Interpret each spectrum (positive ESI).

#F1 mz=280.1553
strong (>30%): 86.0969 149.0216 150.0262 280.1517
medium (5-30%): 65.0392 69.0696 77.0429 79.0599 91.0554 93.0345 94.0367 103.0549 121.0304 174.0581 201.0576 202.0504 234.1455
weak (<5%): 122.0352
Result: Ion formula probably C15H22NO4+. Much of the strong signal is not assigned to this ion. RT = 17.4 min

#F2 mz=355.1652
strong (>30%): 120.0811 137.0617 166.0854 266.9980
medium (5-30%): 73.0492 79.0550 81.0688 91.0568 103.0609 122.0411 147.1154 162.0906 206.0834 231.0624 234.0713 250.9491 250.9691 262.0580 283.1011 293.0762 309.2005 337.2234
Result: Ion C20H23N2O4+, likely [M+H]+ of C20H22N2O4; structure open. RT = 17.4 min

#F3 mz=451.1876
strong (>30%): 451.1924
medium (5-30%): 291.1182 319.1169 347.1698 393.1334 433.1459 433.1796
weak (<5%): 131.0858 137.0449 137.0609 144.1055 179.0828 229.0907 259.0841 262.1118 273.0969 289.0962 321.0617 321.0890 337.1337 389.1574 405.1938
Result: Precursor loses H2O to 433.1796. Low-mass fragments fit 131.0858 C10H11+. RT = 17.4 min

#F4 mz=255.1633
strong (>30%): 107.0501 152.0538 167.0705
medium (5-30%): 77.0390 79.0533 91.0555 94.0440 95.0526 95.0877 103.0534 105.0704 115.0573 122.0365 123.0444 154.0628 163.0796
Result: Low-mass fragments fit 105.0704 C8H9+, 91.0555 C7H7+, 77.0390 C6H5+. RT = 17.4 min

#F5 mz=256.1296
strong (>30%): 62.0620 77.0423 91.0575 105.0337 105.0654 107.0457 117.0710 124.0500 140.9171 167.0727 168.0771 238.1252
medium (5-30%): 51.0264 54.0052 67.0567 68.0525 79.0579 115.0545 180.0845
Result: Low-mass fragments fit 115.0545 C9H7+, 105.0654 C3H9N2O2+. RT = 17.5 min

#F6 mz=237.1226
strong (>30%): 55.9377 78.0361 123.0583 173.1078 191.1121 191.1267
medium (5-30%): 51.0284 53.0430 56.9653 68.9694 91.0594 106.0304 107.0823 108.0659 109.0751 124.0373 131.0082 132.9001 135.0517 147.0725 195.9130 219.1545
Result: Ion formula probably C12H17N2O3+. Much of the strong signal is not assigned to this ion. RT = 17.5 min

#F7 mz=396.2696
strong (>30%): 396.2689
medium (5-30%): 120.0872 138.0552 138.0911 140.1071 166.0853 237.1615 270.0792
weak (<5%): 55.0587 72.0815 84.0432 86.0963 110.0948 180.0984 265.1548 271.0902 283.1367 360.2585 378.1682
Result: Low-mass fragments fit 86.0963 C5H12N+, 72.0815 C4H10N+. RT = 17.4 min

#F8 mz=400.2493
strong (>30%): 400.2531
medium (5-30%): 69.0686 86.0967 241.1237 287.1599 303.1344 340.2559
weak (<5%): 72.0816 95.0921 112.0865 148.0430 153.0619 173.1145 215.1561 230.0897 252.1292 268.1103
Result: Low-mass fragments fit 86.0967 C5H12N+, 72.0816 C4H10N+. Commonly read as 86.0967 (leucine or isoleucine immonium), though other structures fit. RT = 17.4 min

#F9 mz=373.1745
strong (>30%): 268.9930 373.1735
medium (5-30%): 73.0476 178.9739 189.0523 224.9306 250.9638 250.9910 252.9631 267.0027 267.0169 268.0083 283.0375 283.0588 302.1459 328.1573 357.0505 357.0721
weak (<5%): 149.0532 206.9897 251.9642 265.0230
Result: Ion formula probably C20H25N2O5+. Another ion of the same compound would help confirm this. Much of the strong signal is not assigned to this ion. RT = 17.4 min

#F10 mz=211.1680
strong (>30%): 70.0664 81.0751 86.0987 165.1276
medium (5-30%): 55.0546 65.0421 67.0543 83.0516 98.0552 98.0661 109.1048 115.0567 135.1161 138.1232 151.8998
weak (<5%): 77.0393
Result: Precursor loses C2H6O to 165.1276. Low-mass fragments fit 67.0543 C5H7+, 55.0546 C4H7+. RT = 17.4 min

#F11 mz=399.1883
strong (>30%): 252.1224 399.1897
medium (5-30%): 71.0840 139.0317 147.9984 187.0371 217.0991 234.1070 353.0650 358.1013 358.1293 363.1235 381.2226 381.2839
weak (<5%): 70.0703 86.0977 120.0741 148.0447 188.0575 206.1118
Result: Ion formula probably C20H28N2NaO5+. Another ion of the same compound would help confirm this. RT = 17.4 min

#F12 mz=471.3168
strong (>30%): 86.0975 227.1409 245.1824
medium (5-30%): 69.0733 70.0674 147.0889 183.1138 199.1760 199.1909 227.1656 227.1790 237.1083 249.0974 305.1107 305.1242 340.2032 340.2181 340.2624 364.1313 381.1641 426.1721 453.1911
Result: Ion C23H43N4O6+, likely [M+H]+ of C23H42N4O6; structure open. (p = 0.74). RT = 17.4 min.
Fragment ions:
- 86.0975 = C5H12N+
- 147.0889 = C4H11N4O2+
- 183.1138 = C9H15N2O2+
- 199.1909 = C10H23N4+
- 227.1409 = C11H19N2O3+
- 227.1656 = C13H23O3+
- 227.1790 = C17H23+
- 237.1083 = C8H17N2O6+
- 249.0974 = C11H13N4O3+
- 340.2032 = C20H26N3O2+
Candidates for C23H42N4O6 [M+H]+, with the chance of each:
- 0.14 CCC(C)C(NC(=O)C(NC(=O)C1CC(O)CN1C(=O)C(N)CC(C)C)C(C)CC)C(=O)O (in silico)
- 0.86 none of these

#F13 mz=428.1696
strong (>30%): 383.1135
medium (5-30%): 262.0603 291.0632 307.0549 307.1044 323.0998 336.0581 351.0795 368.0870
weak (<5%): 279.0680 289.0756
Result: Ion formula probably C23H26NO7+. (p = 0.85). RT = 17.5 min.
Fragment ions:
- 307.1044 = C15H17NO6+•
- 383.1135 = C21H19O7+ loss of C2H7N
Candidates, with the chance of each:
- 0.09 Narceine, COc1ccc(C(=O)Cc2c(CCN(C)C)cc3c(c2OC)OCO3)c(C(=O)O)c1OC as [M+H-H2O]+
- 0.03 COc1cc(C2c3cc4c(cc3C(N(C)C)C3COC(=O)C23)OCO4)cc(OC)c1O as [M+H]+
- 0.88 none of these

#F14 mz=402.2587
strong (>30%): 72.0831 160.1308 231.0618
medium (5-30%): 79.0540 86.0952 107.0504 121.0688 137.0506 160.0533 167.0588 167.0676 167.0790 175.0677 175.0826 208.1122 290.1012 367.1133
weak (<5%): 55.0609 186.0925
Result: Low-mass fragments fit 107.0504 C7H7O+, 79.0540 C6H7+. RT = 17.3 min

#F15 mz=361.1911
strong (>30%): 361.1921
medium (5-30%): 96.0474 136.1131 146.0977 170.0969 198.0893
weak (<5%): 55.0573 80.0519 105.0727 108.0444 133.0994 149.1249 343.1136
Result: Ion formula probably C23H25N2O2+. (p = 0.50). RT = 17.4 min.
Fragment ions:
- 108.0444 = C6H6NO+
- 136.1131 = C9H14N+
- 146.0977 = C10H12N+
- 170.0969 = C12H12N+
- 361.1921 = C23H25N2O2+ precursor
Candidates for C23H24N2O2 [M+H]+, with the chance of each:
- 0.17 Cc1nc2ccccc2c(C)c1CC(=O)NCC1COc2ccccc2C1
- 0.83 none of these

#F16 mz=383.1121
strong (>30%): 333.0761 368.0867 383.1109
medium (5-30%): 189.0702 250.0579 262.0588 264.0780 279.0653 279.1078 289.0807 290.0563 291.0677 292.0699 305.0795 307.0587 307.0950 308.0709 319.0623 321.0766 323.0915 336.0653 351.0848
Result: Ion formula C21H19O7+; adduct and structure open. (p = 1.00). RT = 17.5 min.
Fragment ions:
- 189.0702 = C15H9+
- 264.0780 = C17H12O3+•
- 279.0653 = C17H11O4+
- 290.0563 = C18H10O4+•
- 291.0677 = C18H11O4+ loss of C3H8O3
- 305.0795 = C19H13O4+ loss of C2H6O3
- 307.0587 = C18H11O5+ loss of C3H8O2
- 307.0950 = C19H15O4+ loss of C2H4O3
- 308.0709 = C18H12O5+•
- 319.0623 = C19H11O5+ loss of C2H8O2
- 321.0766 = C19H13O5+ loss of C2H6O2
- 323.0915 = C19H15O5+ loss of C2H4O2
- 333.0761 = C20H13O5+ loss of CH6O2
- 336.0653 = C19H12O6+•
- 351.0848 = C20H15O6+ loss of CH4O
- 383.1109 = C21H19O7+ precursor

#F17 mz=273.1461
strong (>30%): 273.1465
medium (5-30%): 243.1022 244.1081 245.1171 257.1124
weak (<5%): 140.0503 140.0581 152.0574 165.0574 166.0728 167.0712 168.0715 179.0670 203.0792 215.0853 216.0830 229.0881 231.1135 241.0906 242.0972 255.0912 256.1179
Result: Ion formula C20H18N+; adduct and structure open. What was isolated is the M+1 isotope of that ion. RT = 17.5 min

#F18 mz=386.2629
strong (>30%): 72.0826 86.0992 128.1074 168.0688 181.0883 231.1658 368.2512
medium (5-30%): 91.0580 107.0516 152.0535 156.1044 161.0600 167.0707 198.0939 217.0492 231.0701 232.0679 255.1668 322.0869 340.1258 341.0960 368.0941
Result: Ion formula probably C19H36N3O5+. Another ion of the same compound would help confirm this. Much of the strong signal is not assigned to this ion. RT = 17.4 min

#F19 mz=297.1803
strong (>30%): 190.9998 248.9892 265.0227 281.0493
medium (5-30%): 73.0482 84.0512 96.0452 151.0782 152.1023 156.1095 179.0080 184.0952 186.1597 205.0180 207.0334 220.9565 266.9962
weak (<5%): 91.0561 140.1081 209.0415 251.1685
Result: Likely siloxane background ion. (p = 0.95). RT = 17.5 min

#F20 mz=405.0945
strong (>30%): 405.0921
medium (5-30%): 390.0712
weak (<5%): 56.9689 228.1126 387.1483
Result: Ion formula probably C21H18NaO7+. (p = 0.63). RT = 17.5 min.
Fragment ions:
- 390.0712 = C20H15NaO7+•
- 405.0921 = C21H18NaO7+ precursor

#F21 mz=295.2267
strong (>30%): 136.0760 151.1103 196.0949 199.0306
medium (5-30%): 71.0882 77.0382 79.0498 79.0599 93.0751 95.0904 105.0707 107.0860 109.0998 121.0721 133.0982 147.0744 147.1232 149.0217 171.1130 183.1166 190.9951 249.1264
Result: Ion formula probably C18H31O3+. The call may need more than this one scan. RT = 17.4 min

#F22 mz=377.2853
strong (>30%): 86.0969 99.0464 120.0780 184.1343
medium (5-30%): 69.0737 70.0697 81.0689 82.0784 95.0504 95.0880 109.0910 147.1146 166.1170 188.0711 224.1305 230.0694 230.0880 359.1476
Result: Low-mass fragments fit 95.0504 C6H7O+, 86.0969 C5H12N+. Commonly read as 86.0969 (leucine or isoleucine immonium), though other structures fit. RT = 17.4 min

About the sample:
Source given for the study: vinegar
Mass spectrometer: Agilent 5977B,  TripleTOF5600
This injection: material: commercial vinegar
Project: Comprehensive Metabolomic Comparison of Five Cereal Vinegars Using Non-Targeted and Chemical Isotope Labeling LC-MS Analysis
Keywords: GC-MS, LC-MS
Accession: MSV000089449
